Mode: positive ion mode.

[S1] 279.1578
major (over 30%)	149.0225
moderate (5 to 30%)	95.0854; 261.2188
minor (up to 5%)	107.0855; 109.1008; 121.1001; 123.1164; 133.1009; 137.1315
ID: C16H23O4+; most likely C16H22O4 as [M+H]+. No structure assigned. Likely class: Benzene and substituted derivatives. Observed at 668 s.
Annotated peaks: 149.0225 C8H5O3+ (loss of C8H18O); 95.0854 C7H11+ (loss of C9H12O4)
Ranked candidates for C16H22O4 [M+H]+: Dibutyl phthalate, CCCCOC(=O)c1ccccc1C(=O)OCCCC, p=0.30; Diisobutyl phthalate, CC(C)COC(=O)c1ccccc1C(=O)OCC(C)C, p=0.07; MEHP, CCCCC(CC)COC(=O)c1ccccc1C(=O)O, p=0.05; something else, p=0.58

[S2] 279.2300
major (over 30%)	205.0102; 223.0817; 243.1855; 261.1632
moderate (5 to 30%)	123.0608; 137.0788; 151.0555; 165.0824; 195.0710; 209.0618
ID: Ion formula C18H31O2+; adduct and structure open. This scan alone may not settle the call. Some main peaks are unassigned, so the spectrum may be mixed. Observed at 548 s.

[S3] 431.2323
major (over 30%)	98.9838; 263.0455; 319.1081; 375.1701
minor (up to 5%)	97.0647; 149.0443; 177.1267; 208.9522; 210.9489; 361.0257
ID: Neutral losses: C4H8 to 375.1701. Tentative formulas, best first: C25H36O4P+ 0.27. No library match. Observed at 516 s.

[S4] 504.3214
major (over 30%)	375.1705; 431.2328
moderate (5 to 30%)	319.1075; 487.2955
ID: Ion formula probably C29H47NO4P+. Observed at 564 s.
Annotated peaks: 487.2955 C29H44O4P+ (loss of NH3); 431.2328 C25H36O4P+ (loss of C4H11N); 375.1705 C21H28O4P+ (loss of C8H19N); 319.1075 C17H20O4P+ (loss of C12H27N)
Ranked candidates for C29H43O4P [M+NH4]+: CC(C)(C)c1cc2c(c(C(C)(C)C)c1)OP(=O)(O)Oc1c(cc(C(C)(C)C)cc1C(C)(C)C)C2, p=0.39; something else, p=0.61

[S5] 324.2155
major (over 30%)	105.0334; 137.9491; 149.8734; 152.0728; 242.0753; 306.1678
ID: Ion formula probably C18H30NO4+. Observed at 669 s.

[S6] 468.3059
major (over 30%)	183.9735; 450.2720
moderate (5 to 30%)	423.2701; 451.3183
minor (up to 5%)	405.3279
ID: Ion formula probably C22H47NO7P+. This scan alone may not settle the call. Some main peaks are unassigned, so the spectrum may be mixed. Observed at 621 s.

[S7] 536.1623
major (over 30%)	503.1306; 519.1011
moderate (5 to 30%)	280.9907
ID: Likely siloxane background ion. This scan alone may not settle the call. Observed at 664 s.

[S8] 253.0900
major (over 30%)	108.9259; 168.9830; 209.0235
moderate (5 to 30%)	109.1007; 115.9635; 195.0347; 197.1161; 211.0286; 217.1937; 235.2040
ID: Small ions: 109.1007 C8H13+. Formula: undetermined. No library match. Observed at 474 s.

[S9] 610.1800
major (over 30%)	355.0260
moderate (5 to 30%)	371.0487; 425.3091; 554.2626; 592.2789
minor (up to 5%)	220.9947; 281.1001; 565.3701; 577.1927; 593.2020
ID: Likely siloxane background ion. This scan alone may not settle the call. Observed at 558 s.

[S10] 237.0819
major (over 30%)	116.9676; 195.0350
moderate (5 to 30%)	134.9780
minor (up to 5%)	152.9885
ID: Probably not a sample metabolite as such: calcium adduct ion, CaC8H21O3S+. Observed at 564 s.

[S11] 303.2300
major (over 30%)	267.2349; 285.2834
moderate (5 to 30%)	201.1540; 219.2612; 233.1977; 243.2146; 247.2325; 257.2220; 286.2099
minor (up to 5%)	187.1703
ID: Ion formula probably C20H31O2+. Some main peaks are unassigned, so the spectrum may be mixed. Observed at 562 s.

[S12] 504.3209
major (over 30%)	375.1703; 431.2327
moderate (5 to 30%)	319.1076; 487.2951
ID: Ion formula probably C29H47NO4P+. Observed at 625 s.
Annotated peaks: 487.2951 C29H44O4P+ (loss of NH3); 431.2327 C25H36O4P+ (loss of C4H11N); 375.1703 C21H28O4P+ (loss of C8H19N); 319.1076 C17H20O4P+ (loss of C12H27N)
Ranked candidates for C29H43O4P [M+NH4]+: CC(C)(C)c1cc2c(c(C(C)(C)C)c1)OP(=O)(O)Oc1c(cc(C(C)(C)C)cc1C(C)(C)C)C2, p=0.39; something else, p=0.61

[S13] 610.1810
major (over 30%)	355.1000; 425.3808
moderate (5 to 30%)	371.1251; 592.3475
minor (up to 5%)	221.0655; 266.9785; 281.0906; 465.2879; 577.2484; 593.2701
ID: Likely siloxane background ion. This scan alone may not settle the call. Observed at 470 s.

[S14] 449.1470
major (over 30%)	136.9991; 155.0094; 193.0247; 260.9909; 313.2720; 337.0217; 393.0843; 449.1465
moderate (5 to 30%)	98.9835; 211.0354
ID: Neutral losses: C4H8 to 393.0843. Tentative formulas, best first: C19H31O8P2+ 0.15. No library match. Observed at 565 s.

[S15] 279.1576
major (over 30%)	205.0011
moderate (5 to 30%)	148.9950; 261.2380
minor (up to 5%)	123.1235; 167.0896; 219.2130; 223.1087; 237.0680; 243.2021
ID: Ion formula C16H23O4+; adduct and structure open. This scan alone may not settle the call. Some main peaks are unassigned, so the spectrum may be mixed. Observed at 611 s.

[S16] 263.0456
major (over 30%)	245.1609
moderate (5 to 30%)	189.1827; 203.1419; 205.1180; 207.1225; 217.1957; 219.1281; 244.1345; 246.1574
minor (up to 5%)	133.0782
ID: Ion formula probably C13H12O4P+. This scan alone may not settle the call. Some main peaks are unassigned, so the spectrum may be mixed. Observed at 654 s.

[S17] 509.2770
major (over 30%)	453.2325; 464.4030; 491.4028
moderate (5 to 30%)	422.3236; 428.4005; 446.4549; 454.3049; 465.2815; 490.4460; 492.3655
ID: Ion formula probably C29H43NaO4P+. This ion alone may not settle the call. Observed at 651 s.

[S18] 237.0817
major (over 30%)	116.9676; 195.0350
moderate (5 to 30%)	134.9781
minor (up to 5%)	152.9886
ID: Probably not a sample metabolite as such: calcium adduct ion, CaC8H21O3S+. Observed at 626 s.

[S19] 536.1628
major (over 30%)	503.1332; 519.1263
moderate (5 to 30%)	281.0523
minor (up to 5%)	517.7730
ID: Likely siloxane background ion. This scan alone may not settle the call. Observed at 477 s.

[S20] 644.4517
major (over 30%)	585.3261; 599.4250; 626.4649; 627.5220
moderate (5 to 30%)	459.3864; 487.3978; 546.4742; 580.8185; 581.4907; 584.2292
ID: Neutral losses: H3PO4 to 546.4742. Formula: undetermined. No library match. Observed at 623 s.

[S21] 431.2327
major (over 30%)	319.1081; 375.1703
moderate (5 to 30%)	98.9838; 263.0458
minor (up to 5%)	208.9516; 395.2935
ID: Neutral losses: C4H8 to 375.1703. Tentative formulas, best first: C25H36O4P+ 0.18. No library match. Observed at 578 s.

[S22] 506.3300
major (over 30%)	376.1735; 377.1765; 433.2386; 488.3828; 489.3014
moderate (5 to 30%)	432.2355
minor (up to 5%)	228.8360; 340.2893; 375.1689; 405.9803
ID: Formula: undetermined. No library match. Observed at 526 s.

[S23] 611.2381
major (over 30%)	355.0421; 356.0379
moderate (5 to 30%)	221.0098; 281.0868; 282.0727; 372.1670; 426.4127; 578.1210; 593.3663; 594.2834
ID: Likely siloxane background ion. This scan alone may not settle the call. Observed at 666 s.

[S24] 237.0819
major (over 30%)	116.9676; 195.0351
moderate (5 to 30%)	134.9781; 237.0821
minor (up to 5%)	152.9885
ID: Probably not a sample metabolite as such: calcium adduct ion, CaC8H21O3S+. Observed at 495 s.

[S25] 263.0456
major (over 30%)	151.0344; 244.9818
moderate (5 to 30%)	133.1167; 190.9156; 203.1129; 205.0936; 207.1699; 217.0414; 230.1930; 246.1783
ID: Ion formula probably C13H12O4P+. This scan alone may not settle the call. Some main peaks are unassigned, so the spectrum may be mixed. Observed at 520 s.

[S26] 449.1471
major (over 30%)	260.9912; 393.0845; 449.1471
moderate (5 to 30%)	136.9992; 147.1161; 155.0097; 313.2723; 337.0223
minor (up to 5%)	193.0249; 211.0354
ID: Neutral losses: C4H8 to 393.0845. Small ions: 147.1161 C11H15+. Tentative formulas, best first: C19H31O8P2+ 0.24. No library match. Observed at 633 s.

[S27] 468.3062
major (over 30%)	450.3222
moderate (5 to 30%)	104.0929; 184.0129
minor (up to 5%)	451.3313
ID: Ion formula probably C22H47NO7P+. This scan alone may not settle the call. Some main peaks are unassigned, so the spectrum may be mixed. Observed at 678 s.

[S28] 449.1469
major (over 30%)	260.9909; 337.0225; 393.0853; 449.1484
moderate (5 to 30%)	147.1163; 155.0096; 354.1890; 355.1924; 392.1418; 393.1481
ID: Neutral losses: C4H8 to 393.0853. Small ions: 147.1163 C11H15+. Formula: undetermined. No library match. Observed at 500 s.

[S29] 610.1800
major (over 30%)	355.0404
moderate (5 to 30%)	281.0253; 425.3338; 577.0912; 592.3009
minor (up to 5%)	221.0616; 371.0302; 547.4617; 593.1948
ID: Likely siloxane background ion. This scan alone may not settle the call. Observed at 667 s.

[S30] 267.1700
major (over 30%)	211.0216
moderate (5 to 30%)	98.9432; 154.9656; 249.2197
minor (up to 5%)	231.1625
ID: Ion formula C12H28O4P+; adduct and structure open. This scan alone may not settle the call. Some main peaks are unassigned, so the spectrum may be mixed. Observed at 645 s.

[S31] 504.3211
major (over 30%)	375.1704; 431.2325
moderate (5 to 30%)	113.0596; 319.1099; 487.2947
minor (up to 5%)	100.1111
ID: Ion formula probably C29H47NO4P+. Observed at 505 s.
Annotated peaks: 487.2947 C29H44O4P+ (loss of NH3); 431.2325 C25H36O4P+ (loss of C4H11N); 375.1704 C21H28O4P+ (loss of C8H19N)
Ranked candidates for C29H43O4P [M+NH4]+: CC(C)(C)c1cc2c(c(C(C)(C)C)c1)OP(=O)(O)Oc1c(cc(C(C)(C)C)cc1C(C)(C)C)C2, p=0.29; something else, p=0.71

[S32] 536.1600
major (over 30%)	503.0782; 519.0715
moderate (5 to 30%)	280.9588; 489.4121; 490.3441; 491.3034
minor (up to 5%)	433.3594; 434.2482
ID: Likely siloxane background ion. This scan alone may not settle the call. Observed at 569 s.

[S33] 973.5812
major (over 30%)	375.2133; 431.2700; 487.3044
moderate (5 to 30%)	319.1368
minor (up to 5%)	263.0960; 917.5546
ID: Ion formula probably C58H87O8P2+. This ion alone may not settle the call. Observed at 533 s.

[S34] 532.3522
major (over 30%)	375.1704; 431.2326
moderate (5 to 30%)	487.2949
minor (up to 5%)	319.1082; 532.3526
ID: Neutral losses: C2H7N to 487.2949. Tentative formulas, best first: C31H51NO4P+ 0.34. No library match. Observed at 496 s.

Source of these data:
Source: Mus musculus
Instrument: LTQ Orbitrap Velos
This injection: material: lung; method: lipidomics LC-MS/MS positive mode, LTQ Orbitrap Velos; time: 1 days
Study: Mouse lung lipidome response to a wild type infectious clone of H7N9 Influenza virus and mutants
